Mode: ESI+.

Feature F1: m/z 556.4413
57.071; 36 C4H9+ | 71.085; 43 C5H11+ | 73.064; 40 C4H9O+ | 85.103; 1 | 89.060; 100 C4H9O2+ | 97.100; 10 C7H13+ | 133.084; 13 | 180.988; 9 |
208.069; 9 | 262.924; 5 | 515.217; 11 | 527.103; 8
ID: Likely Octaethylene glycol monododecyl ether, CCCCCCCCCCCCOCCOCCOCCOCCOCCOCCOCCOCCO or a close isomer (C28H58O9, [M+NH4]+). Likely class: Organooxygen compounds. (p = 0.72). Observed at 4.1 min.
Chance of each structure for C28H58O9 [M+NH4]+: Octaethylene glycol monododecyl ether, CCCCCCCCCCCCOCCOCCOCCOCCOCCOCCOCCOCCO: 0.72; not listed: 0.28

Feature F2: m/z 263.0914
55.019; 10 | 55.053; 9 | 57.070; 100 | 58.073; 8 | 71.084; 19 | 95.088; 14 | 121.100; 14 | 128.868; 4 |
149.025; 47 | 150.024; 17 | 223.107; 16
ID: Composition C14H15O5+; not identified further. A better scan would help confirm this. Observed at 4.2 min.

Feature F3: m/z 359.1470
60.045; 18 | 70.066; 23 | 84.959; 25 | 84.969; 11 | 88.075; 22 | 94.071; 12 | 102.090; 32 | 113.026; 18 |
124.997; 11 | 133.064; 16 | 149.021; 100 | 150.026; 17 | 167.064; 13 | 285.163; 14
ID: Fragments with one fitting formula: 88.075 C4H10NO+, 70.066 C4H8N+, 60.045 C2H6NO+. Possible markers: 70.066 (proline immonium). Formula: undetermined. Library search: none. Observed at 4.1 min.

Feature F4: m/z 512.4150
72.089; 21 | 73.065; 33 C4H9O+ | 89.060; 68 C4H9O2+ | 97.097; 12 | 99.114; 14 | 133.085; 100 C6H13O3+ | 177.112; 25 C8H17O4+ | 213.124; 19 |
257.242; 20 | 301.273; 12 | 327.199; 23 C14H31O8+ | 328.200; 22 | 329.211; 12 | 496.397; 20
ID: Ion C26H58NO8+, likely [M+NH4]+ of C26H54O8; structure open. A better scan would help confirm this. (p = 0.76). Observed at 4.1 min.
Chance of each structure for C26H54O8 [M+NH4]+: Dodecylheptaglycol, CCCCCCCCCCCCOCCOCCOCCOCCOCCOCCOCCO: 0.45; CCCCCCCCOCCOCCOCCOCCOCCOCCOCCOCCCC: 0.06; not listed: 0.49

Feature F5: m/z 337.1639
57.070; 68 C4H9+ | 65.039; 100 C5H5+ | 69.071; 34 C5H9+ | 79.054; 46 C6H7+ | 93.034; 36 C6H5O+ | 93.068; 26 | 121.027; 93 | 122.031; 19 |
136.998; 20 | 141.069; 25 | 149.022; 55 C8H5O3+ | 173.865; 23 | 174.884; 29 | 188.909; 20
ID: Ion C18H25O6+, likely [M+H]+ of C18H24O6; structure open. (p = 0.80). Observed at 4.2 min.
Chance of each structure for C18H24O6 [M+H]+: Butylphthalyl butylglycolate, CCCCOC(=O)COC(=O)c1ccccc1C(=O)OCCCC: 0.14; 2-(8-carboxy-5-methyloctoxy)carbonylbenzoic acid, CC(CCCCOC(=O)c1ccccc1C(=O)O)CCCC(=O)O: 0.08; 2-(6-butoxy-6-oxohexoxy)carbonylbenzoic acid, CCCCOC(=O)CCCCCOC(=O)c1ccccc1C(=O)O: 0.06; 2-(9-carboxynonoxycarbonyl)benzoic acid, O=C(O)CCCCCCCCCOC(=O)c1ccccc1C(=O)O: 0.06; not listed: 0.66

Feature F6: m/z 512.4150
57.071; 9 C4H9+ | 71.085; 20 C5H11+ | 85.100; 18 C6H13+ | 87.044; 10 C4H7O2+ | 89.060; 100 C4H9O2+ | 90.063; 8 | 113.132; 18 C8H17+ | 133.085; 82 |
177.111; 50 C8H17O4+ | 184.071; 10 | 328.206; 13 | 495.348; 14 | 495.392; 20 | 496.391; 10
ID: Ion C26H58NO8+, likely [M+NH4]+ of C26H54O8; structure open. A better scan would help confirm this. (p = 0.77). Observed at 4.2 min.
Chance of each structure for C26H54O8 [M+NH4]+: Dodecylheptaglycol, CCCCCCCCCCCCOCCOCCOCCOCCOCCOCCOCCO: 0.31; CCCCCCOCCOCCOCCOCCOCCOCCOCCOCCCCCC: 0.04; not listed: 0.65

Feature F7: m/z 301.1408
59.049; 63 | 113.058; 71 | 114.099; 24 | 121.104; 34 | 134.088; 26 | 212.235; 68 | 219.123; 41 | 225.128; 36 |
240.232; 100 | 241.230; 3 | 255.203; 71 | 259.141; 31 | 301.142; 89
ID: Ion formula probably C16H22NaO4+. A better scan would help confirm this. Some main peaks are unassigned, so the spectrum may be mixed. Observed at 4.2 min.

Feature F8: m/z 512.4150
55.055; 12 C4H7+ | 57.069; 100 C4H9+ | 67.053; 22 | 71.087; 61 | 74.030; 41 | 85.102; 12 C6H13+ | 125.000; 3 | 129.014; 4
ID: [M+NH4]+ of C26H54O8; a weak lead is Dodecylheptaglycol, CCCCCCCCCCCCOCCOCCOCCOCCOCCOCCOCCO or something close to it. (p = 0.60). Observed at 4.1 min.
Chance of each structure for C26H54O8 [M+NH4]+: Dodecylheptaglycol, CCCCCCCCCCCCOCCOCCOCCOCCOCCOCCOCCO: 0.60; not listed: 0.40

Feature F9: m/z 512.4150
57.069; 28 C4H9+ | 67.054; 6 C5H7+ | 71.085; 30 C5H11+ | 85.102; 28 | 89.060; 100 C4H9O2+ | 133.085; 29 C6H13O3+ | 134.088; 8 | 332.846; 2
ID: [M+NH4]+ of C26H54O8; a weak lead is Dodecylheptaglycol, CCCCCCCCCCCCOCCOCCOCCOCCOCCOCCOCCO or something close to it. Likely class: Organooxygen compounds. (p = 0.52). Observed at 4.1 min.
Chance of each structure for C26H54O8 [M+NH4]+: Dodecylheptaglycol, CCCCCCCCCCCCOCCOCCOCCOCCOCCOCCOCCO: 0.52; not listed: 0.48

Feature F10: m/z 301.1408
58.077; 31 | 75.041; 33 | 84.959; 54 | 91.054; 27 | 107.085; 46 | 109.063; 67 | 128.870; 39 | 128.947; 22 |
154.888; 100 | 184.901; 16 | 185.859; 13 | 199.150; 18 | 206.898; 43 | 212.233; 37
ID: Ion formula probably C16H22NaO4+. A better scan would help confirm this. Some main peaks are unassigned, so the spectrum may be mixed. Observed at 4.2 min.

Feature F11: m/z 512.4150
57.070; 16 C4H9+ | 71.085; 9 C5H11+ | 73.028; 11 C3H5O2+ | 89.059; 90 C4H9O2+ | 90.062; 26 | 113.132; 15 C8H17+ | 124.998; 11 | 133.086; 100 C6H13O3+ |
134.089; 25 | 195.121; 15 | 232.090; 12 | 327.201; 23 C14H31O8+ | 456.111; 11 | 457.089; 11
ID: Ion C26H58NO8+, likely [M+NH4]+ of C26H54O8; structure open. A better scan would help confirm this. (p = 0.75). Observed at 4.1 min.
Chance of each structure for C26H54O8 [M+NH4]+: Dodecylheptaglycol, CCCCCCCCCCCCOCCOCCOCCOCCOCCOCCOCCO: 0.31; not listed: 0.69

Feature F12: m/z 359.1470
55.055; 79 C4H7+ | 77.038; 100 C6H5+ | 88.020; 34 | 109.063; 51 C5H10NaO+ | 128.062; 86 C10H8+• | 134.068; 49 | 149.021; 71 C6H6NaO3+ | 157.093; 67 |
196.804; 51 | 230.784; 21 | 254.856; 4
ID: Likely Butylphthalyl butylglycolate, CCCCOC(=O)COC(=O)c1ccccc1C(=O)OCCCC or a close isomer (C18H24O6, [M+Na]+). A better scan would help confirm this. (p = 0.78). Observed at 4.2 min.
Chance of each structure for C18H24O6 [M+Na]+: Butylphthalyl butylglycolate, CCCCOC(=O)COC(=O)c1ccccc1C(=O)OCCCC: 0.78; not listed: 0.22

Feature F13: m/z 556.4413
57.070; 75 C4H9+ | 71.085; 62 C5H11+ | 72.087; 21 | 73.066; 11 | 85.101; 13 C6H13+ | 87.043; 14 | 89.060; 100 C4H9O2+ | 95.050; 21 C6H7O+ |
115.957; 19 | 133.086; 28 C6H13O3+ | 205.051; 13 | 223.063; 22 | 384.745; 15 | 402.772; 6
ID: Likely Octaethylene glycol monododecyl ether, CCCCCCCCCCCCOCCOCCOCCOCCOCCOCCOCCOCCO or a close isomer (C28H58O9, [M+NH4]+). Likely class: Organooxygen compounds. (p = 0.71). Observed at 4.2 min.
Chance of each structure for C28H58O9 [M+NH4]+: Octaethylene glycol monododecyl ether, CCCCCCCCCCCCOCCOCCOCCOCCOCCOCCOCCOCCO: 0.71; not listed: 0.29

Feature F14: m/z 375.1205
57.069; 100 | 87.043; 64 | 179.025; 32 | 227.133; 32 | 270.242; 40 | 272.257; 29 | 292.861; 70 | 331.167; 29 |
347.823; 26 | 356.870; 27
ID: Composition C18H24KO6+; not identified further. Another ion of the same compound would help confirm this. Observed at 4.1 min.

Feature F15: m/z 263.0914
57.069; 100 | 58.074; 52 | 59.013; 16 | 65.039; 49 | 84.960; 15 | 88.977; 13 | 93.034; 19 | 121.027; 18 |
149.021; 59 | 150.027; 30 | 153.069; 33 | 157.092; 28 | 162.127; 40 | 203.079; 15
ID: Ion formula probably C14H15O5+. Some main peaks are unassigned, so the spectrum may be mixed. Observed at 4.2 min.

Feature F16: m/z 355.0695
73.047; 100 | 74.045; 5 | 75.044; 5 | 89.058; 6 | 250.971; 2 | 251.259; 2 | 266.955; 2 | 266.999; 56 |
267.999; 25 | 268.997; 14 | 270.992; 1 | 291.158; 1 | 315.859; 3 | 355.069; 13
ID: Likely siloxane background ion. (p = 0.95). Observed at 4.2 min.

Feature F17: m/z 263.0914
55.052; 5 | 55.933; 6 | 57.069; 24 C4H9+ | 65.039; 100 C5H5+ | 66.041; 26 | 71.941; 3 | 93.033; 46 C6H5O+ | 121.027; 20 C7H5O2+ |
144.926; 2 | 149.022; 19 | 174.885; 2 | 174.920; 1 | 178.073; 1 | 193.090; 4
ID: Composition C14H15O5+; not identified further. A better scan would help confirm this. (p = 0.93). Observed at 4.1 min.

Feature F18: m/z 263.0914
53.038; 1 | 55.053; 2 | 55.935; 3 | 57.069; 18 C4H9+ | 65.039; 100 C5H5+ | 66.042; 16 | 81.069; 3 | 93.033; 23 C6H5O+ |
94.036; 4 | 121.029; 5 C7H5O2+
ID: Composition C14H15O5+; not identified further. A better scan would help confirm this. (p = 0.93). Observed at 4.1 min.

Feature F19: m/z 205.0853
57.070; 14 C4H9+ | 93.033; 9 C6H5O+ | 99.922; 4 | 99.935; 5 | 116.968; 4 | 120.951; 4 | 121.027; 23 | 133.099; 5 |
147.118; 3 | 149.023; 100 C8H5O3+ (loss of C4H8) | 150.026; 16 | 156.953; 6 | 162.926; 5 | 171.854; 7
ID: Composition C12H13O3+; not identified further. A better scan would help confirm this. (p = 0.94). Observed at 4.1 min.
Chance of each structure for C12H14O4 [M+H-H2O]+: Monobutyl phthalate, CCCCOC(=O)c1ccccc1C(=O)O: 0.17; not listed: 0.83

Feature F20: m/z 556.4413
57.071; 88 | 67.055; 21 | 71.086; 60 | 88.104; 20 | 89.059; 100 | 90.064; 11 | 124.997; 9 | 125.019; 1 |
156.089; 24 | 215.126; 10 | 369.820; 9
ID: Composition C28H62NO9+; not identified further. A better scan would help confirm this. Observed at 4.2 min.

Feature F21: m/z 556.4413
57.070; 19 C4H9+ | 59.050; 15 C3H7O+ | 71.085; 22 C5H11+ | 89.060; 62 C4H9O2+ | 90.062; 12 | 133.084; 100 | 134.088; 11 | 177.111; 26 C8H17O4+ |
213.220; 10 | 257.248; 14 C16H33O2+ | 371.220; 16 | 373.225; 10 | 539.416; 19 C28H59O9+ (loss of NH3) | 556.435; 13 C28H62NO9+ precursor
ID: Ion C28H62NO9+, likely [M+NH4]+ of C28H58O9; structure open. Likely class: Organooxygen compounds. (p = 1.00). Observed at 4.1 min.
Chance of each structure for C28H58O9 [M+NH4]+: Octaethylene glycol monododecyl ether, CCCCCCCCCCCCOCCOCCOCCOCCOCCOCCOCCOCCO: 0.50; CCCCCCOCCOCCOCCOCCOCCOCCOCCOCCOCCCCCC: 0.03; not listed: 0.47

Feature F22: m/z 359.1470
57.936; 24 | 65.039; 45 C5H5+ | 71.072; 12 | 75.022; 14 | 93.032; 54 | 121.028; 57 C7H5O2+ | 131.084; 36 | 132.966; 19 |
134.919; 15 | 135.092; 31 | 149.023; 100 C8H5O3+ | 160.087; 10 | 182.930; 28 | 206.896; 38
ID: [M+Na]+ of C18H24O6; a weak lead is Butylphthalyl butylglycolate, CCCCOC(=O)COC(=O)c1ccccc1C(=O)OCCCC or something close to it. (p = 0.70). Observed at 4.1 min.
Chance of each structure for C18H24O6 [M+Na]+: Butylphthalyl butylglycolate, CCCCOC(=O)COC(=O)c1ccccc1C(=O)OCCCC: 0.70; not listed: 0.30

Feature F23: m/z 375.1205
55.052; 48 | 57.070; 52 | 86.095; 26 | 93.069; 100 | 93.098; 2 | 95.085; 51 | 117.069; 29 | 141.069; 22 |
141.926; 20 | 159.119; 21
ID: Fragments with one fitting formula: 141.069 C11H9+, 95.085 C7H11+, 57.070 C4H9+. Formula: undetermined. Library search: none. Observed at 4.1 min.

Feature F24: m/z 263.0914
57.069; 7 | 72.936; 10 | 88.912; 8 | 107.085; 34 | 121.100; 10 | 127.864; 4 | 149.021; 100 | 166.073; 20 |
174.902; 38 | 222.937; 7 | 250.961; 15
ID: Composition C14H15O5+; not identified further. A better scan would help confirm this. Some main peaks are unassigned, so the spectrum may be mixed. Observed at 4.2 min.

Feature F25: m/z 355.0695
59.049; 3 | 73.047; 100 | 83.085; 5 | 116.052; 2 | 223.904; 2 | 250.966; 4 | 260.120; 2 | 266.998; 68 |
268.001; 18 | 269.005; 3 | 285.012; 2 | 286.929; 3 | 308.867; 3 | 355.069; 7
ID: Likely siloxane background ion. (p = 0.95). Observed at 4.2 min.

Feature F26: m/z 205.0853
53.939; 5 | 63.021; 19 | 65.039; 100 C5H5+ | 73.045; 5 | 77.036; 4 | 88.974; 5 | 91.052; 3 | 98.914; 4 |
102.967; 6 | 103.052; 2 | 115.055; 3 | 120.074; 12
ID: Composition C12H13O3+; not identified further. A better scan would help confirm this. (p = 0.95). Observed at 4.1 min.
Chance of each structure for C12H14O4 [M+H-H2O]+: Monobutyl phthalate, CCCCOC(=O)c1ccccc1C(=O)O: 0.17; not listed: 0.83

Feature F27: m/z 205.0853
57.070; 11 C4H9+ | 59.012; 1 | 65.039; 6 C5H5+ | 93.032; 5 | 120.950; 2 | 121.027; 18 C7H5O2+ (loss of C5H8O) | 122.029; 2 | 143.920; 1 |
144.914; 2 | 148.818; 1 | 149.023; 100 C8H5O3+ (loss of C4H8) | 150.027; 12 | 170.925; 2 | 188.902; 2
ID: Composition C12H13O3+; not identified further. A better scan would help confirm this. (p = 0.97). Observed at 4.1 min.
Chance of each structure for C12H14O4 [M+H-H2O]+: Monobutyl phthalate, CCCCOC(=O)c1ccccc1C(=O)O: 0.19; not listed: 0.81

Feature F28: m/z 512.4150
57.070; 79 C4H9+ | 69.070; 33 C5H9+ | 71.085; 35 C5H11+ | 83.086; 18 C6H11+ | 85.100; 31 C6H13+ | 87.044; 12 C4H7O2+ | 89.060; 100 C4H9O2+ | 90.063; 9 |
107.083; 17 | 133.084; 19 | 401.268; 8
ID: [M+NH4]+ of C26H54O8; a weak lead is Dodecylheptaglycol, CCCCCCCCCCCCOCCOCCOCCOCCOCCOCCOCCO or something close to it. Likely class: Organooxygen compounds. (p = 0.51). Observed at 4.1 min.
Chance of each structure for C26H54O8 [M+NH4]+: Dodecylheptaglycol, CCCCCCCCCCCCOCCOCCOCCOCCOCCOCCOCCO: 0.51; not listed: 0.49

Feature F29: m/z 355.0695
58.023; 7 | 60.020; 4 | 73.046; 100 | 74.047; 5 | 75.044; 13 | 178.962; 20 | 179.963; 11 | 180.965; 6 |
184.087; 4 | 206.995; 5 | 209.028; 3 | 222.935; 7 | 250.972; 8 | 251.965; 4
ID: Likely siloxane background ion. (p = 0.95). Observed at 4.3 min.

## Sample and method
Species: Tunicata
Acquired on: 6545 Q-TOF LC/MS
Study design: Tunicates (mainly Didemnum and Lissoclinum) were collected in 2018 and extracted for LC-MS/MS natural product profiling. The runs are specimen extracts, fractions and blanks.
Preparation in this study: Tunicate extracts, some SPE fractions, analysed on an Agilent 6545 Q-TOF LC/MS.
Material: tunicate
Method: Agilent 6545 Q-TOF LC/MS
Project: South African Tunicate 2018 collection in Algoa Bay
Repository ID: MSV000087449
